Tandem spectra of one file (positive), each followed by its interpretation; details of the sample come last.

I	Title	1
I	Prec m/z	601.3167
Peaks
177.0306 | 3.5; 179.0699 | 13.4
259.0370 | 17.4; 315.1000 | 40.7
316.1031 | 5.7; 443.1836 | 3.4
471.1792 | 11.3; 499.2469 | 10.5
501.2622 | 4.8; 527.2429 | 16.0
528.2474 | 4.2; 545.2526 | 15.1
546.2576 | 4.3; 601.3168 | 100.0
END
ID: C28H51NaO10P+; most likely C28H51O10P as [M+Na]+. No structure assigned. This scan alone may not settle the call. (p = 0.77). RT 8.2 min.
Fragment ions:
443.1836 = C19H33NaO8P+
471.1792 = C20H33NaO9P+
527.2429 = C24H41NaO9P+
545.2526 = C24H43NaO10P+
601.3168 = C28H51NaO10P+ precursor

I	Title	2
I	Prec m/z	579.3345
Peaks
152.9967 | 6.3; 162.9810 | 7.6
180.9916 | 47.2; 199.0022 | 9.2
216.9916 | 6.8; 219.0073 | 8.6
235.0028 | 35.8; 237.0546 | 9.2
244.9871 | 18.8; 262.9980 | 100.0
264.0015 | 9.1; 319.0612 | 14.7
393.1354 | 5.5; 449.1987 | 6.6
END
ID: Tentative composition C28H52O10P+. This scan alone may not settle the call. RT 8.3 min.

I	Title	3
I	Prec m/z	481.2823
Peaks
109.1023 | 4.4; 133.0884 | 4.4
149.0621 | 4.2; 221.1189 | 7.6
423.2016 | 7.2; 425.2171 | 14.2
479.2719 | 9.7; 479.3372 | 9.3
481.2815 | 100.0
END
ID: Tentative composition C32H37N2O2+. This scan alone may not settle the call. RT 8.3 min.

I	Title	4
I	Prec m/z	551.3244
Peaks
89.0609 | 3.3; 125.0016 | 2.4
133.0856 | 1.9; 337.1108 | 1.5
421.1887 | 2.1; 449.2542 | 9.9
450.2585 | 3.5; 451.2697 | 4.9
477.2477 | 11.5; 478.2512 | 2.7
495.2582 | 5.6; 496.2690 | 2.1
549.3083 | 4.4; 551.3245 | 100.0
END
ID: Tentative composition C33H44FN2O4+. This scan alone may not settle the call. (p = 0.73). RT 8.4 min.
Fragment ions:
421.1887 = C25H26FN2O3+
449.2542 = C29H34FO3+
451.2697 = C29H36FO3+
477.2477 = C30H34FO4+
551.3245 = C33H44FN2O4+ precursor
Candidates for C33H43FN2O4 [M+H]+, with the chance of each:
Cc1nc2c(cc(C3CCC(C)(C)CC3)n2C)c(-c2cc(F)c3c(c2C)CCCO3)c1C(OC(C)(C)C)C(=O)O (0.27)
none of these (0.73)

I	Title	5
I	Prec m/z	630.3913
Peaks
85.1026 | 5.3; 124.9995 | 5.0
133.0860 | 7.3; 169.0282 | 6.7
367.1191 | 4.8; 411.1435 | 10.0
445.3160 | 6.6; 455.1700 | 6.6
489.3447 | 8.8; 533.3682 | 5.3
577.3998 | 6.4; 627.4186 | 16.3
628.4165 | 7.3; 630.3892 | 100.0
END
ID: Small ions: 85.1026 C6H13+. RT 8.5 min.

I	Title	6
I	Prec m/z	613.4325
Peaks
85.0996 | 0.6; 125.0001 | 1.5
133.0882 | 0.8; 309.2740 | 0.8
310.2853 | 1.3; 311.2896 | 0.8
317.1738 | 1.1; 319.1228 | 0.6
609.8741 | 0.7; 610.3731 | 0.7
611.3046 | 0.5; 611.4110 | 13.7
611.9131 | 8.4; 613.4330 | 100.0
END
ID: Tentative composition C32H62NaO9+. This ion alone may not settle the call. RT 8.5 min.

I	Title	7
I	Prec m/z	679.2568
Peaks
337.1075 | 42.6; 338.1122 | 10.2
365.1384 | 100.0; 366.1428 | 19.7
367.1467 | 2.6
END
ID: Ranked ion formulas (unconfirmed): C33H43O15+ (score 0.28, explains 86%). RT 8.5 min.

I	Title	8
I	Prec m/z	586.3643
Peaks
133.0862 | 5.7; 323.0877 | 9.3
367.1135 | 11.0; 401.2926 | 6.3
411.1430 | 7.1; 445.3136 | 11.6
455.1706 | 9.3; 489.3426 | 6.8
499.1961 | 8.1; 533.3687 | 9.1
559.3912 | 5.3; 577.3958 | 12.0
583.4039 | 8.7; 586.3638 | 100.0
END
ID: No confident match or formula. RT 8.6 min.

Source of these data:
Organism: Homo sapiens
Mass spectrometer: maXis
Preparation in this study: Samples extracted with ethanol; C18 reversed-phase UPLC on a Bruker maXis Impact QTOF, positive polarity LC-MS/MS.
Material: oral cavity swab
Clinical group: healthy late preterm infant
Method: C18 RP-UPLC maXis Impact positive mode
